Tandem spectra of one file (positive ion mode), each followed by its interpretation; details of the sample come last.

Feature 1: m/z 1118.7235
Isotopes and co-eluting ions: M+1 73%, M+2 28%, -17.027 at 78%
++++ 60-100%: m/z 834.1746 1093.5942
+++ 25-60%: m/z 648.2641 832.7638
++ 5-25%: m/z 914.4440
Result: Ion formula probably C60H96N9O11+. Another ion of the same compound would help confirm this. Much of the strong signal is not assigned to this ion. It comes off at 944 s. Collision energy 35.

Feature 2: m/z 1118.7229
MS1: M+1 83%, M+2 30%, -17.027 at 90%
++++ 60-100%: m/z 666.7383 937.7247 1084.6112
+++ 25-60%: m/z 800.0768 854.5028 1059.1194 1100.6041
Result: Ion formula probably C60H96N9O11+. Another ion of the same compound would help confirm this. It comes off at 946 s. Collision energy 35.

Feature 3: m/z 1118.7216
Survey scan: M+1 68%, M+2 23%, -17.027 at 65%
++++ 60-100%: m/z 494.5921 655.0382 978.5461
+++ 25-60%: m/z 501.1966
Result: Ion formula probably C60H96N9O11+. Another ion of the same compound would help confirm this. Much of the strong signal is not assigned to this ion. It comes off at 952 s. Collision energy 35.

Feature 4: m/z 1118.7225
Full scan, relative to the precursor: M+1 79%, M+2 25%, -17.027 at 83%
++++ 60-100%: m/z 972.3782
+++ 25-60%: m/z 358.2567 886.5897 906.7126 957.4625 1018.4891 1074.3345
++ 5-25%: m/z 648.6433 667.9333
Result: Ion formula probably C60H96N9O11+. Another ion of the same compound would help confirm this. Much of the strong signal is not assigned to this ion. It comes off at 956 s. Collision energy 35.

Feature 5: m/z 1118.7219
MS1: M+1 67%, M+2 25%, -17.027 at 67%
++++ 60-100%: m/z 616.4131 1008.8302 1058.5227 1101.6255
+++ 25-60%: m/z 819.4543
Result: Ion formula probably C60H96N9O11+. Another ion of the same compound would help confirm this. Much of the strong signal is not assigned to this ion. It comes off at 958 s. Collision energy 35.

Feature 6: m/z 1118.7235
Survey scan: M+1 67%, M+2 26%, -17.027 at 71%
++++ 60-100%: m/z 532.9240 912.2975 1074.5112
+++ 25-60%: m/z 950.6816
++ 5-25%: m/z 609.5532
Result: Ion formula probably C60H96N9O11+. Another ion of the same compound would help confirm this. Much of the strong signal is not assigned to this ion. It comes off at 963 s. Collision energy 35.

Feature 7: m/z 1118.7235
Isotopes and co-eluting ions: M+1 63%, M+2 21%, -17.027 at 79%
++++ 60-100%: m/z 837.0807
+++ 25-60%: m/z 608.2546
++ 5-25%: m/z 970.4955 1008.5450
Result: Ion formula probably C60H96N9O11+. Another ion of the same compound would help confirm this. Much of the strong signal is not assigned to this ion. It comes off at 969 s. Collision energy 35.

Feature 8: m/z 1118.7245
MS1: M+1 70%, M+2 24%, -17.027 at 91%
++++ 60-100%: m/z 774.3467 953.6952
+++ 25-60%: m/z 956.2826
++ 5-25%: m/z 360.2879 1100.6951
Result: Ion formula probably C60H96N9O11+. Another ion of the same compound would help confirm this. It comes off at 973 s. Collision energy 35.

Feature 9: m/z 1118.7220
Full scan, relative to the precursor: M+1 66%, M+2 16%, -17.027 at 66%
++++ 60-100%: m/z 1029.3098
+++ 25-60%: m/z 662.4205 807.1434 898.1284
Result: Ion formula probably C60H96N9O11+. Another ion of the same compound would help confirm this. Much of the strong signal is not assigned to this ion. It comes off at 976 s. Collision energy 35.

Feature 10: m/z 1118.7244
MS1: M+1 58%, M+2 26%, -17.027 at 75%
++++ 60-100%: m/z 682.3344 908.7572 [C56H94N9O+] 1090.8228
++ 5-25%: m/z 1020.1067
Result: The ion is C60H96N9O11+. Another ion of the same compound would help confirm this. It comes off at 990 s. Collision energy 35.

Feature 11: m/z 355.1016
++++ 60-100%: m/z 163.0606 [C6H11O5+]
+ 0-5%: m/z 145.1164 193.0596 290.2748 291.2419 310.1244
Result: Likely Chlorogenic Acid, O=C(C=Cc1ccc(O)c(O)c1)OC1CC(O)(C(=O)O)CC(O)C1O or a close isomer (C16H18O9, [M+H]+). This scan alone may not settle the call. It comes off at 993 s. Collision energy 35.
Ranked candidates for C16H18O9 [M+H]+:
- Chlorogenic Acid, O=C(C=Cc1ccc(O)c(O)c1)OC1CC(O)(C(=O)O)CC(O)C1O (0.43)
- Cryptochlorogenic acid, O=C(C=Cc1ccc(O)c(O)c1)OC1C(O)CC(O)(C(=O)O)CC1O (0.10)
- 1-Caffeoylquinic acid, O=C(C=Cc1ccc(O)c(O)c1)OC1(C(=O)O)CC(O)C(O)C(O)C1 (0.08)
- O=C(C=Cc1ccc(O)c(O)c1)OC1CC(O)C(C(=O)O)C(O)C1O (0.03)
- O=C(C=Cc1ccc(O)c(O)c1)OC(=O)C1(O)CC(O)C(O)C(O)C1 (0.03)
- something else (0.33)

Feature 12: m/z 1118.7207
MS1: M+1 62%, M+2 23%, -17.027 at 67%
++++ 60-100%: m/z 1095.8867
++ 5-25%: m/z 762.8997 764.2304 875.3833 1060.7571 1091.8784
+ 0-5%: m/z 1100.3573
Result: Ion formula probably C60H96N9O11+. Another ion of the same compound would help confirm this. Much of the strong signal is not assigned to this ion. It comes off at 994 s. Collision energy 35.

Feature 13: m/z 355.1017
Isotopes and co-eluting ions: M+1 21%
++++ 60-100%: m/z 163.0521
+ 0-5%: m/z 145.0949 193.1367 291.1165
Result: The ion is C16H19O9+. This scan alone may not settle the call. Much of the strong signal is not assigned to this ion. It comes off at 994 s. Collision energy 35.

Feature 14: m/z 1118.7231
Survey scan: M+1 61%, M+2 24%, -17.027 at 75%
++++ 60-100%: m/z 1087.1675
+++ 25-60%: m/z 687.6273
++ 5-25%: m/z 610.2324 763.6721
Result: Ion formula probably C60H96N9O11+. Another ion of the same compound would help confirm this. Much of the strong signal is not assigned to this ion. It comes off at 996 s. Collision energy 35.

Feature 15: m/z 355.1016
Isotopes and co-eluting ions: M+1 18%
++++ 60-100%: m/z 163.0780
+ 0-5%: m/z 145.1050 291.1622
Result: The ion is C16H19O9+. This scan alone may not settle the call. Much of the strong signal is not assigned to this ion. It comes off at 998 s. Collision energy 35.

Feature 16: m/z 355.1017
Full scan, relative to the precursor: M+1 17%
++++ 60-100%: m/z 163.1103 [C11H15O+]
+ 0-5%: m/z 135.1668 145.0385 192.9899 226.1912 267.1440 290.0953 291.1547 310.0188 337.0565
Result: Likely Chlorogenic Acid, O=C(C=Cc1ccc(O)c(O)c1)OC1CC(O)(C(=O)O)CC(O)C1O or a close isomer (C16H18O9, [M+H]+). This scan alone may not settle the call. It comes off at 1000 s. Collision energy 35.
Ranked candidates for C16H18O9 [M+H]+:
- Chlorogenic Acid, O=C(C=Cc1ccc(O)c(O)c1)OC1CC(O)(C(=O)O)CC(O)C1O (0.43)
- Cryptochlorogenic acid, O=C(C=Cc1ccc(O)c(O)c1)OC1C(O)CC(O)(C(=O)O)CC1O (0.10)
- 1-Caffeoylquinic acid, O=C(C=Cc1ccc(O)c(O)c1)OC1(C(=O)O)CC(O)C(O)C(O)C1 (0.08)
- O=C(C=Cc1ccc(O)c(O)c1)OC1CC(O)C(C(=O)O)C(O)C1O (0.03)
- O=C(C=Cc1ccc(O)c(O)c1)OC(=O)C1(O)CC(O)C(O)C(O)C1 (0.03)
- something else (0.33)

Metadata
Species named by the depositors: Brassica oleracea var. capitata
Acquired on: LTQ-FT (Thermo Fisher Scientific)
Sample metadata: tissue: leaf; organism: Brassica oleracea var. capitata; cultivar: YR Tenkuu
Dataset: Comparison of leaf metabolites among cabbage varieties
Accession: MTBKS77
